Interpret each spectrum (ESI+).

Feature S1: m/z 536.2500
strong (>30%): 332.161 [C17H22N3O4+] 188.071 [C11H10NO2+] 176.107 [C11H14NO+] 159.092 [C10H11N2+] 134.096 [C9H12N+]
medium (5-30%): 290.150 [C15H20N3O3+] 272.140 [C15H18N3O2+] 205.097 [C11H13N2O2+] 177.110 148.112 [C10H14N+]
Annotation: Tentative composition C28H34N5O6+. Confidence 0.58. tR 681 s.

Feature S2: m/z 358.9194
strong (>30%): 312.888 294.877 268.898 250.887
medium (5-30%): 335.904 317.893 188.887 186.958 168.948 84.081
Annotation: Likely inorganic or metal-containing ion. Confidence 0.80. tR 682 s.

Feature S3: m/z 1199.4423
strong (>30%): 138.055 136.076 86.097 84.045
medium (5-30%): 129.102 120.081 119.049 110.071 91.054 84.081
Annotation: Low-mass fragments fit 86.097 C5H12N+, 84.081 C5H10N+. Often a marker: 86.097 (leucine or isoleucine immonium), 84.081 (lysine or pipecolate immonium); isomers are possible. tR 719 s.

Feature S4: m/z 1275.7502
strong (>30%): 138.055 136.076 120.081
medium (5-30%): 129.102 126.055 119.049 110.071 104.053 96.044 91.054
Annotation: Not annotated. tR 722 s.

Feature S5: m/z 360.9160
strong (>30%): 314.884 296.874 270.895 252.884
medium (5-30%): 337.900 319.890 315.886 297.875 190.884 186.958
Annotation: Likely inorganic or metal-containing ion. Confidence 0.80. tR 742 s.

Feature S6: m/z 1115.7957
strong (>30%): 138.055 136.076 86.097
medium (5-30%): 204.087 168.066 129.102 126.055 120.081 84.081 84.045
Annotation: Low-mass fragments fit 86.097 C5H12N+, 84.081 C5H10N+. Often a marker: 86.097 (leucine or isoleucine immonium), 84.081 (lysine or pipecolate immonium); isomers are possible. tR 782 s.

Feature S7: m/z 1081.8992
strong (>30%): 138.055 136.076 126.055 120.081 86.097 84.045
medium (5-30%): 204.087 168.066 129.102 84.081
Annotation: Low-mass fragments fit 86.097 C5H12N+, 84.081 C5H10N+. Often a marker: 86.097 (leucine or isoleucine immonium), 84.081 (lysine or pipecolate immonium); isomers are possible. tR 785 s.

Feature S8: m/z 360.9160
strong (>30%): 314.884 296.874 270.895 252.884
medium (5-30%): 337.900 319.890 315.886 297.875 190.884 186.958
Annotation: Likely inorganic or metal-containing ion. Confidence 0.80. tR 793 s.

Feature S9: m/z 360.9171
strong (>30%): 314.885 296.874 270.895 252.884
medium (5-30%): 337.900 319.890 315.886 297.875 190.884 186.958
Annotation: Likely inorganic or metal-containing ion. Confidence 0.80. tR 836 s.

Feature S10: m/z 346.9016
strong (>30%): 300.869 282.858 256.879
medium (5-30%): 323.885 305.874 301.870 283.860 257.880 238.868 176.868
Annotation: Likely inorganic or metal-containing ion. Confidence 0.80. tR 844 s.

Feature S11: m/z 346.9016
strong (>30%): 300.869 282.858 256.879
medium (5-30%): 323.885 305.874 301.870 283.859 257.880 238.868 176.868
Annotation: Likely inorganic or metal-containing ion. Confidence 0.80. tR 868 s.

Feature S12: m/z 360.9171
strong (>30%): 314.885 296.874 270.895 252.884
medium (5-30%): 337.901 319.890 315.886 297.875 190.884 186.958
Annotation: Likely inorganic or metal-containing ion. Confidence 0.80. tR 880 s.

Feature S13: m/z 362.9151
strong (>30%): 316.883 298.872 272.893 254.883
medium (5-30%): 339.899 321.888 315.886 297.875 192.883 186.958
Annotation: Likely inorganic or metal-containing ion. Confidence 0.80. tR 901 s.

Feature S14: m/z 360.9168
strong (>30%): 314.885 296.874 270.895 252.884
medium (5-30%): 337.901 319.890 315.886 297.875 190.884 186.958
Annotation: Likely inorganic or metal-containing ion. Confidence 0.80. tR 913 s.

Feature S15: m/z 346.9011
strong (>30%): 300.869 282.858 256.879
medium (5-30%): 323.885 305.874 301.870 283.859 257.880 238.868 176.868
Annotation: Likely inorganic or metal-containing ion. Confidence 0.80. tR 943 s.

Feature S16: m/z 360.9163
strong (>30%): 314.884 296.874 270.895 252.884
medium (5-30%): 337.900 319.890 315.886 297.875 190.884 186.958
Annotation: Likely inorganic or metal-containing ion. Confidence 0.80. tR 948 s.

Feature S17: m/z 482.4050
strong (>30%): 283.175 [C12H27O7+ (loss of C13H29N)] 133.086 89.060
medium (5-30%): 284.179 177.112
weak (<5%): 134.089 90.063
Annotation: Likely formula C25H52O7 ([M+NH4]+, ion C25H56NO7+). Confidence 0.83. tR 964 s.
Structure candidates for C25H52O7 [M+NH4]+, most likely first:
- CCCCCCCCCCCCCOCCOCCOCCOCCOCCOCCO, p=0.13
- CCCCCCCCCCCC(C)OCCOCCOCCOCCOCCOCCO (in silico), p=0.07
- not listed, p=0.80

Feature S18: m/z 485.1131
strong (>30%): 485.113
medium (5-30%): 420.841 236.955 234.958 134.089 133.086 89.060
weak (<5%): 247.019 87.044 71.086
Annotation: Low-mass fragments fit 89.060 C4H9O2+, 87.044 C4H7O2+, 71.086 C5H11+. Often a marker: 89.060 (polyethylene glycol unit); isomers are possible. tR 965 s.

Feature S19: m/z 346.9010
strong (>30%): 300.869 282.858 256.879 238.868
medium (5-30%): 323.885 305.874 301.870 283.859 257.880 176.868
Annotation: Likely inorganic or metal-containing ion. Confidence 0.80. tR 973 s.

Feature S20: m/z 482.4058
strong (>30%): 283.175 [C12H27O7+ (loss of C13H29N)] 133.086 89.060
medium (5-30%): 177.112
Annotation: Likely formula C25H52O7 ([M+NH4]+, ion C25H56NO7+). Confidence 0.83. tR 996 s.
Structure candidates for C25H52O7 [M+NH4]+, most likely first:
- CCCCCCCCCCCCCOCCOCCOCCOCCOCCOCCO, p=0.13
- CCCCCCCCCCCC(C)OCCOCCOCCOCCOCCOCCO (in silico), p=0.07
- not listed, p=0.80

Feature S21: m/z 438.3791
strong (>30%): 239.149 [C10H23O6+ (loss of C13H29N)] 133.086 89.060
medium (5-30%): 240.152 177.112 151.096 [C6H15O4+]
Annotation: Likely formula C23H48O6 ([M+NH4]+, ion C23H52NO6+). Class: Organooxygen compounds. Confidence 0.88. tR 999 s.
Structure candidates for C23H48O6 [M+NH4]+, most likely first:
- 2-[2-[2-[2-(2-tridecoxyethoxy)ethoxy]ethoxy]ethoxy]ethanol, CCCCCCCCCCCCCOCCOCCOCCOCCOCCO, p=0.20
- CCCCCCCCCCCC(C)OCCOCCOCCOCCOCCO (in silico), p=0.11
- not listed, p=0.69

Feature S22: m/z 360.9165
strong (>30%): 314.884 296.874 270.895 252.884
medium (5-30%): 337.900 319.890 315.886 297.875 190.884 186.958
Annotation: Likely inorganic or metal-containing ion. Confidence 0.80. tR 1016 s.

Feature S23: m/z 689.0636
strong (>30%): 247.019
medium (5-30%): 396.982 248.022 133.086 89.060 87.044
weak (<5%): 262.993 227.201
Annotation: Low-mass fragments fit 89.060 C4H9O2+, 87.044 C4H7O2+. Often a marker: 89.060 (polyethylene glycol unit); isomers are possible. tR 1034 s.

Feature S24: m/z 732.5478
strong (>30%): 133.086 [C6H13O3+] 89.060 [C4H9O2+]
medium (5-30%): 247.019 184.074 177.112 [C8H17O4+] 87.044 [C4H7O2+]
weak (<5%): 90.063
Annotation: [M+NH4]+ of C36H74O13; a weak lead is CCCCCCCCCCCCOCCOCCOCCOCCOCCOCCOCCOCCOCCOCCOCCOCCO or something close to it. Class: Organooxygen compounds. Confidence 0.57. tR 1130 s.
Structure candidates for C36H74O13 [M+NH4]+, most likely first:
- CCCCCCCCCCCCOCCOCCOCCOCCOCCOCCOCCOCCOCCOCCOCCOCCO, p=0.57
- CCCCCCCCCCCCC(O)COCCOCCOCCOCCOCCOCCOCCOCCOCCOCCOCCO, p=0.03
- not listed, p=0.40

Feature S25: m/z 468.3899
strong (>30%): 283.175 [C12H27O7+ (loss of C12H27N)] 247.019 133.086 89.060
medium (5-30%): 266.915 177.112
weak (<5%): 248.023
Annotation: Likely formula C24H50O7 ([M+NH4]+, ion C24H54NO7+). Class: Organooxygen compounds. Confidence 0.74. tR 1152 s.
Structure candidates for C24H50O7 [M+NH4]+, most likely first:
- Hexaethylene glycol monododecyl ether, CCCCCCCCCCCCOCCOCCOCCOCCOCCOCCO, p=0.14
- CCCCCCCCCCC(C)OCCOCCOCCOCCOCCOCCO (in silico), p=0.10
- CC(C)CC(C)CC(CC(C)C)OCCOCCOCCOCCOCCOCCO, p=0.05
- not listed, p=0.71

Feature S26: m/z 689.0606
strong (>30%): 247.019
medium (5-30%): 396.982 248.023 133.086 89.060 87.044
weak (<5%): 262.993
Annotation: Low-mass fragments fit 89.060 C4H9O2+, 87.044 C4H7O2+. Often a marker: 89.060 (polyethylene glycol unit); isomers are possible. tR 1198 s.

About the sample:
Organism or sample type: Viperidae (Kaznakovi's viper)
Instrument: Q Exactive
Study design: Viper venom was analysed by standard proteomics, native proteomics in buffer, and native proteomics with added zinc to test metal binding. The design compares venom prepared without buffer, with buffer, and with buffer plus zinc.
Treatment: native buffer with zinc added
Material: venom
Study: Testing native proteomics and metal binding on venom
